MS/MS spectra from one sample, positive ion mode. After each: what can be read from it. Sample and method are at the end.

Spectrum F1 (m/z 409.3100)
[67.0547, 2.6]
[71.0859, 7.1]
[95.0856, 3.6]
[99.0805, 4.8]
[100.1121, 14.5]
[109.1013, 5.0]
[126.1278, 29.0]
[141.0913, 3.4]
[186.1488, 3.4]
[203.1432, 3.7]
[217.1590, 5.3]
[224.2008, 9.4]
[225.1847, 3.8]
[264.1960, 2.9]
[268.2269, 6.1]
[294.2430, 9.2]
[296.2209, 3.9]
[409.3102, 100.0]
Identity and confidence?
Composition C28H41O2+; not identified further. A better scan would help confirm this. tR 5.3 min.

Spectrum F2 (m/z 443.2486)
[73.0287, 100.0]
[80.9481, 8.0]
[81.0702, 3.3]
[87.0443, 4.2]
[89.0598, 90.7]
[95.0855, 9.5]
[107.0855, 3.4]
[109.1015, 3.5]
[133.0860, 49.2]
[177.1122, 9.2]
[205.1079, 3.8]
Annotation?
C19H39O11+; most likely C19H38O11 as [M+H]+. No structure assigned. Estimated probability 0.75. tR 5.3 min.
Chance of each structure for C19H38O11 [M+H]+: O=COCCOCCOCCOCCOCCOCCOCCOCCOCCO (in silico) 17%; O=C(O)CCOCCOCCOCCOCCOCCOCCOCCOCCO 5%; none of these 78%
Peaks: 177.1122 C8H17O4+; 133.0860 C6H13O3+; 95.0855 C7H11+; 89.0598 C4H9O2+; 87.0443 C4H7O2+; 73.0287 C3H5O2+

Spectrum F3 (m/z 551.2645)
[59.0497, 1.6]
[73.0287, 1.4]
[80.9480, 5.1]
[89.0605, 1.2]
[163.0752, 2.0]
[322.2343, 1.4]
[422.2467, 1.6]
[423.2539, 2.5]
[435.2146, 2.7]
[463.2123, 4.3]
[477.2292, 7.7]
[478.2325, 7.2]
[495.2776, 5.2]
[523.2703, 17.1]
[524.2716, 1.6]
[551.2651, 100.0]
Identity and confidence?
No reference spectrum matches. Candidate ion formulas, none certain: C32H39O8+ (score 0.46, explains 79%). Losses from the precursor: CO to 523.2703. By mass alone: 89.0605 C4H9O2+, 73.0287 C3H5O2+, 59.0497 C3H7O+. tR 5.3 min.

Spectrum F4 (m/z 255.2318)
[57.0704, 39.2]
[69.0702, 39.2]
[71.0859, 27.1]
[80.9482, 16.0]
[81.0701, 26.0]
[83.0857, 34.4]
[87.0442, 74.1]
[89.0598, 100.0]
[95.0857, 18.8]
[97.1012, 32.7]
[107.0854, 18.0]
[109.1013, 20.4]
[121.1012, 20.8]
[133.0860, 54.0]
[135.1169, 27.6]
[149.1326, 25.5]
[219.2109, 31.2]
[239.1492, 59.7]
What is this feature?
C16H31O2+; most likely C16H30O2 as [M+H]+. No structure assigned. Estimated probability 0.75. tR 5.3 min.
Peaks: 219.2109 C16H27+ (2 H2O lost); 135.1169 C10H15+ (C6H16O2 lost); 121.1012 C9H13+ (C7H18O2 lost); 109.1013 C8H13+ (C8H18O2 lost); 107.0854 C8H11+ (C8H20O2 lost); 97.1012 C7H13+ (C9H18O2 lost); 95.0857 C7H11+ (C9H20O2 lost); 87.0442 C4H7O2+ (C12H24 lost); 83.0857 C6H11+ (C10H20O2 lost); 81.0701 C6H9+ (C10H22O2 lost); 71.0859 C5H11+ (C11H20O2 lost); 69.0702 C5H9+ (C11H22O2 lost); 57.0704 C4H9+ (C12H22O2 lost)

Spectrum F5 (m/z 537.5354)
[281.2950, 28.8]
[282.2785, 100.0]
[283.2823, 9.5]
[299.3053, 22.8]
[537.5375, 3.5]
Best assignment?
Tentatively N-[2-(hexadecanoylamino)ethyl]hexadecanamide, CCCCCCCCCCCCCCCC(=O)NCCNC(=O)CCCCCCCCCCCCCCC or a related isomer (C34H68N2O2, [M+H]+). Likely class: Fatty Acyls. Estimated probability 0.68. tR 5.3 min.
Chance of each structure for C34H68N2O2 [M+H]+: N-[2-(hexadecanoylamino)ethyl]hexadecanamide, CCCCCCCCCCCCCCCC(=O)NCCNC(=O)CCCCCCCCCCCCCCC 68%; none of these 32%
Peaks: 537.5375 precursor; 299.3053 C18H39N2O+; 282.2785 C18H36NO+; 281.2950 C18H37N2+

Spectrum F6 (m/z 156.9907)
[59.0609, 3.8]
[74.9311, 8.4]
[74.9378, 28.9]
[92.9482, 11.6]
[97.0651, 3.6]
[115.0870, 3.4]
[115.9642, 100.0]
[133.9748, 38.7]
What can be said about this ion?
Likely inorganic or metal-containing ion. Estimated probability 0.80. tR 5.3 min.

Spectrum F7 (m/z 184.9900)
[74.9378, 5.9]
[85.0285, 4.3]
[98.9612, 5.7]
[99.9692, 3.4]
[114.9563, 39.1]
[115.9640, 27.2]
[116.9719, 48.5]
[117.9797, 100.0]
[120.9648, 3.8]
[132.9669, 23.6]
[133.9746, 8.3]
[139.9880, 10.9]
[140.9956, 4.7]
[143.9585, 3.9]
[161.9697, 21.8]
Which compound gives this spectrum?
Likely inorganic or metal-containing ion. Estimated probability 0.80. tR 5.3 min.

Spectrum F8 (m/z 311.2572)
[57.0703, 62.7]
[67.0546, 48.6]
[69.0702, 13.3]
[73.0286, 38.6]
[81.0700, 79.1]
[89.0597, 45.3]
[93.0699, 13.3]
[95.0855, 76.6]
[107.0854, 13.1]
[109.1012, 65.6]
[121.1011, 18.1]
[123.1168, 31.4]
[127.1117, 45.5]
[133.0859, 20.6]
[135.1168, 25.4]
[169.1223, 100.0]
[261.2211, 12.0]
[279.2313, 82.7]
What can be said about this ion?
Likely the lipid FA 18:2;O methyl ester (C19H34O3, [M+H]+). Estimated probability 0.76. tR 5.3 min.
Peaks: 279.2313 C18H31O2+ (CH4O lost); 261.2211 C18H29O+ (CH6O2 lost); 169.1223 C10H17O2+ (C9H18O lost); 135.1168 C10H15+ (C9H20O3 lost); 127.1117 C8H15O+ (C11H20O2 lost); 123.1168 C9H15+ (C10H20O3 lost); 121.1011 C9H13+ (C10H22O3 lost); 109.1012 C8H13+; 107.0854 C8H11+; 95.0855 C7H11+; 93.0699 C7H9+; 81.0700 C6H9+; 73.0286 C3H5O2+; 69.0702 C5H9+; 67.0546 C5H7+; 57.0703 C4H9+

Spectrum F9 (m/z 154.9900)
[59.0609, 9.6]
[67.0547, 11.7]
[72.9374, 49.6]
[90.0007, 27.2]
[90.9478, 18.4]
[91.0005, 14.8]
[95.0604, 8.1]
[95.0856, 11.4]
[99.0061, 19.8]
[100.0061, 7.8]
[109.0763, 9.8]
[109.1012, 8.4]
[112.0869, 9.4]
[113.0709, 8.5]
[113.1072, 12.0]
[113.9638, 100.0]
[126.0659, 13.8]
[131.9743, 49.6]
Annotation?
Likely iron adduct ion: FeC4H7N2O+. Estimated probability 0.93. tR 5.3 min.

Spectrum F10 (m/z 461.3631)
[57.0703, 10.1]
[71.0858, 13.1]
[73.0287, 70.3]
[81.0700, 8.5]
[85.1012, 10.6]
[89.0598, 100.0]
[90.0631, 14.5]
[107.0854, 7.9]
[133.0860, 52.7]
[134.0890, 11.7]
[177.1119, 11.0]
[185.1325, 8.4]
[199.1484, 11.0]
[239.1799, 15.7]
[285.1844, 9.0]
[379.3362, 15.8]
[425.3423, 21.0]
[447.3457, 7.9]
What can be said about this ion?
Ion formula probably C29H49O4+. A better scan would help confirm this. Estimated probability 0.80. tR 5.3 min.
Peaks: 447.3457 C28H47O4+ (CH2 lost); 425.3423 C29H45O2+ (2 H2O lost); 379.3362 C28H43+ (CH6O4 lost); 239.1799 C18H23+; 199.1484 C15H19+; 185.1325 C14H17+; 107.0854 C8H11+; 85.1012 C6H13+; 81.0700 C6H9+; 73.0287 C3H5O2+; 71.0858 C5H11+; 57.0703 C4H9+

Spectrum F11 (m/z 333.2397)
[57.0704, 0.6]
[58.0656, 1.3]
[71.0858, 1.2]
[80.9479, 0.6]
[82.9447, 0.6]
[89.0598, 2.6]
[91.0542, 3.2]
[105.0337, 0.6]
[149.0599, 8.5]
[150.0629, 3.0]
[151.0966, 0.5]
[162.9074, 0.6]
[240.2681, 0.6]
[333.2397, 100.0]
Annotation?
Ion formula probably C19H34NaO3+. This ion alone may not settle the call. tR 5.4 min.

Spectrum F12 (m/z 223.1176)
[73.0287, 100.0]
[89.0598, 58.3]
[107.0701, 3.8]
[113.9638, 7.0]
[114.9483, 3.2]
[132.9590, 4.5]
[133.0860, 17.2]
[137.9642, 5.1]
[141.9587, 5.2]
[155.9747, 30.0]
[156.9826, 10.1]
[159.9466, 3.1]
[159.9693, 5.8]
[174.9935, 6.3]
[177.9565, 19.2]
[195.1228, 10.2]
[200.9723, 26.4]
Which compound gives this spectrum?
[M+H]+ of C9H18O6; best candidate, uncertain: 2-[2-[2-(2-hydroxyethoxy)ethoxy]ethoxy]ethyl formate, O=COCCOCCOCCOCCO. Estimated probability 0.51. tR 5.4 min.
Chance of each structure for C9H18O6 [M+H]+: 2-[2-[2-(2-hydroxyethoxy)ethoxy]ethoxy]ethyl formate, O=COCCOCCOCCOCCO 51%; none of these 49%
Peaks: 195.1228 C8H19O5+ (CO lost); 133.0860 C6H13O3+ (C3H6O3 lost); 89.0598 C4H9O2+ (C5H10O4 lost); 73.0287 C3H5O2+ (C6H14O4 lost)

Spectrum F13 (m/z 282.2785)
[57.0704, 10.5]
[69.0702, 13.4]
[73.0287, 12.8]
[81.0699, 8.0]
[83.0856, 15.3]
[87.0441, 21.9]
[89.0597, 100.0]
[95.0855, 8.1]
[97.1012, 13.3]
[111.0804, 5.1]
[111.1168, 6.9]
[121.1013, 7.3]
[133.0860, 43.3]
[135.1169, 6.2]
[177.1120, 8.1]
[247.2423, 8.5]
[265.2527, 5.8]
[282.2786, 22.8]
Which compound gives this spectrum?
Composition C18H36NO+; not identified further. Some main peaks are unassigned, so the spectrum may be mixed. tR 5.4 min.

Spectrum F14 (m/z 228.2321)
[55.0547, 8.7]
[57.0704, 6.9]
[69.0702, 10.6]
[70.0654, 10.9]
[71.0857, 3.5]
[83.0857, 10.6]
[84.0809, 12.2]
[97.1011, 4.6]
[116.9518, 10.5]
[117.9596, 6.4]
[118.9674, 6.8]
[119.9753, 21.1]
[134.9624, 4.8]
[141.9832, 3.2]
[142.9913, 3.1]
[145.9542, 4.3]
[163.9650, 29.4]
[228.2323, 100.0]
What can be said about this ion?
Ion formula probably C14H30NO+. A better scan would help confirm this. tR 5.4 min.

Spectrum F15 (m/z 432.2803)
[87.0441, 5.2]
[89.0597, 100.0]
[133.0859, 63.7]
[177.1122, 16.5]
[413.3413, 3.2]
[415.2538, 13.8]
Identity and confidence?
Likely Nonaethylene glycol, OCCOCCOCCOCCOCCOCCOCCOCCOCCO (C18H38O10, [M+NH4]+). Likely class: Organooxygen compounds. Estimated probability 0.87. tR 5.4 min.
Chance of each structure for C18H38O10 [M+NH4]+: Nonaethylene glycol, OCCOCCOCCOCCOCCOCCOCCOCCOCCO 87%; none of these 13%
Peaks: 415.2538 C18H39O10+ (NH3 lost); 177.1122 C8H17O4+ (*CCOCCOCCOCCO); 133.0859 C6H13O3+ (*CCOCCOCCO); 89.0597 C4H9O2+ (*CCOCCO); 87.0441 C4H7O2+

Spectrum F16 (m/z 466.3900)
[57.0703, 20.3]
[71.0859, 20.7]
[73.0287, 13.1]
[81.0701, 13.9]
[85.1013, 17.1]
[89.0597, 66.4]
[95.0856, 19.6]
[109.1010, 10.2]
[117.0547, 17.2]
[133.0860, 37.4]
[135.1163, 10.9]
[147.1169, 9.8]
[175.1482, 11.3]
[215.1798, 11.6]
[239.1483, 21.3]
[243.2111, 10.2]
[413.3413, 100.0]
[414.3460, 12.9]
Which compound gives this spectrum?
C28H52NO4+; most likely C28H48O4 as [M+NH4]+. No structure assigned. Estimated probability 0.83. tR 5.4 min.
Chance of each structure for C28H48O4 [M+NH4]+: CC(CCCCCCC(=O)O)C1CCC2C3CCC4CC(O)CCC4(C)C3CC(O)C12C 10%; none of these 90%
Peaks: 413.3413 C28H45O2+ (2 H2O + NH3 lost); 243.2111 C18H27+; 215.1798 C16H23+; 175.1482 C13H19+; 147.1169 C11H15+; 135.1163 C10H15+; 117.0547 C5H9O3+; 109.1010 C8H13+; 95.0856 C7H11+; 85.1013 C6H13+; 81.0701 C6H9+; 73.0287 C3H5O2+; 71.0859 C5H11+; 57.0703 C4H9+

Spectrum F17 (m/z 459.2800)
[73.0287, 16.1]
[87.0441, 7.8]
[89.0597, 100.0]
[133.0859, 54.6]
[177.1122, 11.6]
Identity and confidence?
[M+H]+ of C20H42O11; best candidate, uncertain: decaethylene glycol, OCCOCCOCCOCCOCCOCCOCCOCCOCCOCCO. Likely class: Organooxygen compounds. Estimated probability 0.67. tR 5.4 min.
Chance of each structure for C20H42O11 [M+H]+: decaethylene glycol, OCCOCCOCCOCCOCCOCCOCCOCCOCCOCCO 67%; none of these 33%
Peaks: 177.1122 C8H17O4+; 133.0859 C6H13O3+; 89.0597 C4H9O2+; 87.0441 C4H7O2+; 73.0287 C3H5O2+

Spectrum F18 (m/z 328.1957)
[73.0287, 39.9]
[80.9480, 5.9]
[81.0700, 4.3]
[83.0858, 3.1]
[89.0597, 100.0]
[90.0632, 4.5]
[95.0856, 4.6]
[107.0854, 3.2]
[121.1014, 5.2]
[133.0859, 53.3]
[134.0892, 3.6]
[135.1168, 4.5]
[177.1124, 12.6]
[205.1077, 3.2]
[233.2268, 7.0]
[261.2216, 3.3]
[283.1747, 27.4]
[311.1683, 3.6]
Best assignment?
Likely O=COCCOCCOCCOCCOCCOCCO (C13H26O8, [M+NH4]+). Likely class: Carboxylic acids and derivatives. Estimated probability 0.74. tR 5.4 min.
Chance of each structure for C13H26O8 [M+NH4]+: O=COCCOCCOCCOCCOCCOCCO 74%; none of these 26%
Peaks: 283.1747 C12H27O7+ (CH3NO lost); 177.1124 C8H17O4+ (*CCOCCOCCOCCO); 135.1168 C10H15+ (C3H15NO8 lost); 133.0859 C6H13O3+ (*CCOCCOCCO); 121.1014 C9H13+; 95.0856 C7H11+; 89.0597 C4H9O2+ (*CCOCCO); 81.0700 C6H9+; 73.0287 C3H5O2+

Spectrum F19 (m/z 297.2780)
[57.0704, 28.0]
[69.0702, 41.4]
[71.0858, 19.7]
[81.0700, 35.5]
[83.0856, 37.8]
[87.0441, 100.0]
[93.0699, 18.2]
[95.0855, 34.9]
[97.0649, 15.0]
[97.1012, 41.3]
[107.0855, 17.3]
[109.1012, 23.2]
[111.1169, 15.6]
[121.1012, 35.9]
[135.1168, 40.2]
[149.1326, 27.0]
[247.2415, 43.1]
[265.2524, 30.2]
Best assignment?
A weak lead: FA 18:1 methyl ester, C19H36O2, [M+H]+. Estimated probability 0.63. tR 5.4 min.
Peaks: 265.2524 C18H33O+ (CH4O lost); 247.2415 C18H31+ (CH6O2 lost); 149.1326 C11H17+ (C8H20O2 lost); 135.1168 C10H15+ (C9H22O2 lost); 121.1012 C9H13+ (C10H24O2 lost); 111.1169 C8H15+ (C11H22O2 lost); 109.1012 C8H13+ (C11H24O2 lost); 107.0855 C8H11+ (C11H26O2 lost); 97.1012 C7H13+; 97.0649 C6H9O+; 95.0855 C7H11+; 93.0699 C7H9+; 87.0441 C4H7O2+; 83.0856 C6H11+; 81.0700 C6H9+; 71.0858 C5H11+; 69.0702 C5H9+; 57.0704 C4H9+

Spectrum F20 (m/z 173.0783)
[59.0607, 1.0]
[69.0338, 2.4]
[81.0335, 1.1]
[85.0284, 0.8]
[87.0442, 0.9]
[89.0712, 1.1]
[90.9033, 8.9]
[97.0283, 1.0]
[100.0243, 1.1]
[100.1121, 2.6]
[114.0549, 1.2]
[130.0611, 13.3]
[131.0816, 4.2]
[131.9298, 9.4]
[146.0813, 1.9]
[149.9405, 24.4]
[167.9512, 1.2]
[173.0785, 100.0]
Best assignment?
Ion formula probably C6H14NaO4+. This ion alone may not settle the call. tR 5.4 min.

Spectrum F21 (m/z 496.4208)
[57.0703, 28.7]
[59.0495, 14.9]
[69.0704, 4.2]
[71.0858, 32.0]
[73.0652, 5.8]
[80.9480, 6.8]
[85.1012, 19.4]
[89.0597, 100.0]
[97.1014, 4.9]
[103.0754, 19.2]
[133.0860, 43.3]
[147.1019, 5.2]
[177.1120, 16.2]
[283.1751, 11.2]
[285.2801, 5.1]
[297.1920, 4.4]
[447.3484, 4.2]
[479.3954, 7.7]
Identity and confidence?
Tentatively 3,6,9,12,15,18-Hexaoxadotriacontan-1-ol, CCCCCCCCCCCCCCOCCOCCOCCOCCOCCOCCO or a related isomer (C26H54O7, [M+NH4]+). Likely class: Organooxygen compounds. Estimated probability 0.57. tR 5.4 min.
Chance of each structure for C26H54O7 [M+NH4]+: 3,6,9,12,15,18-Hexaoxadotriacontan-1-ol, CCCCCCCCCCCCCCOCCOCCOCCOCCOCCOCCO 57%; none of these 43%
Peaks: 479.3954 C26H55O7+ (NH3 lost); 297.1920 C13H29O7+ (C13H29N lost); 283.1751 C12H27O7+; 147.1019 C7H15O3+; 103.0754 C5H11O2+; 97.1014 C7H13+; 85.1012 C6H13+; 73.0652 C4H9O+; 71.0858 C5H11+; 69.0704 C5H9+; 59.0495 C3H7O+; 57.0703 C4H9+

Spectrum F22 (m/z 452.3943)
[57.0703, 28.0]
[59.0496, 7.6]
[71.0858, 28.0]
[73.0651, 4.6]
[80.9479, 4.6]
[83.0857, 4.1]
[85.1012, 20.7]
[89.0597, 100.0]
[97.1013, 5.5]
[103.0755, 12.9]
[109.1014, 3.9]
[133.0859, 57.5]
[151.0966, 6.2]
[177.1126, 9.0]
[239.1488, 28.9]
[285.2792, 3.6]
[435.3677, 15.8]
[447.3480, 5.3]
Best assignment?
Tentatively CCCCCCCCCCCCCCOCCOCCOCCOCCOCCO or a related isomer (C24H50O6, [M+NH4]+). Likely class: Organooxygen compounds. Estimated probability 0.54. tR 5.4 min.
Chance of each structure for C24H50O6 [M+NH4]+: CCCCCCCCCCCCCCOCCOCCOCCOCCOCCO 54%; none of these 46%
Peaks: 435.3677 C24H51O6+ (NH3 lost); 239.1488 C10H23O6+; 151.0966 C6H15O4+; 103.0755 C5H11O2+; 97.1013 C7H13+; 85.1012 C6H13+; 83.0857 C6H11+; 73.0651 C4H9O+; 71.0858 C5H11+; 59.0496 C3H7O+; 57.0703 C4H9+

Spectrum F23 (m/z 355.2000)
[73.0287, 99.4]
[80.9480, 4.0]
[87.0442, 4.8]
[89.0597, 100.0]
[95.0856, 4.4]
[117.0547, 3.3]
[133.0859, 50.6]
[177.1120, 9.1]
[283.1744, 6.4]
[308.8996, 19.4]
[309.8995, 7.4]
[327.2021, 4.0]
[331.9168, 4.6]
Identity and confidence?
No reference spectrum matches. No formula scored well. By mass alone: 89.0597 C4H9O2+, 73.0287 C3H5O2+. Often a marker: 89.0597 (polyethylene glycol unit); isomers are possible. tR 5.5 min.

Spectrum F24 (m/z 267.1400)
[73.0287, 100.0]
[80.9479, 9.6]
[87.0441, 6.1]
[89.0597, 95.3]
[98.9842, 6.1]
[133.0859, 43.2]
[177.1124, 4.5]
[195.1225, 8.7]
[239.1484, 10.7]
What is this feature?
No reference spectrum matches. No formula scored well. By mass alone: 89.0597 C4H9O2+, 87.0441 C4H7O2+, 73.0287 C3H5O2+. Often a marker: 89.0597 (polyethylene glycol unit); isomers are possible. tR 5.5 min.

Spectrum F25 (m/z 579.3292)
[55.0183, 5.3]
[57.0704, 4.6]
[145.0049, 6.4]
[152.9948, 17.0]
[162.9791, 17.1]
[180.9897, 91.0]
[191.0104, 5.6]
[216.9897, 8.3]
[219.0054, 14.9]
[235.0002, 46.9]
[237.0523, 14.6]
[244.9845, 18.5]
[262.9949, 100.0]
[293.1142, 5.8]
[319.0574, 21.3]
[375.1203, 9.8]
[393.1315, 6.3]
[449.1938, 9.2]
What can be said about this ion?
Ion formula probably C28H52O10P+. Estimated probability 0.67. tR 5.5 min.
Peaks: 449.1938 C20H34O9P+ (C8H18O lost); 393.1315 C16H26O9P+ (C12H26O lost); 293.1142 C12H22O6P+; 262.9949 C8H8O8P+; 244.9845 C8H6O7P+; 237.0523 C8H14O6P+; 235.0002 C7H8O7P+; 219.0054 C7H8O6P+; 216.9897 C7H6O6P+; 191.0104 C6H8O5P+; 180.9897 C4H6O6P+; 162.9791 C4H4O5P+; 152.9948 C3H6O5P+; 145.0049 C5H6O3P+; 57.0704 C4H9+; 55.0183 C3H3O+

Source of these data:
Source given for the study: environmental samples
Instrument: Q Exactive
Preparation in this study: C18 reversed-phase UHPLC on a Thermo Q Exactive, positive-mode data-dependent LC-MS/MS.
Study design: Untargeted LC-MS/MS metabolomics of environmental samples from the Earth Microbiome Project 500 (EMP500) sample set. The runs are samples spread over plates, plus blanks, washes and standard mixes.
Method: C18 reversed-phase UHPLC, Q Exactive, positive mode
Project: EMP 500 Metabolomics
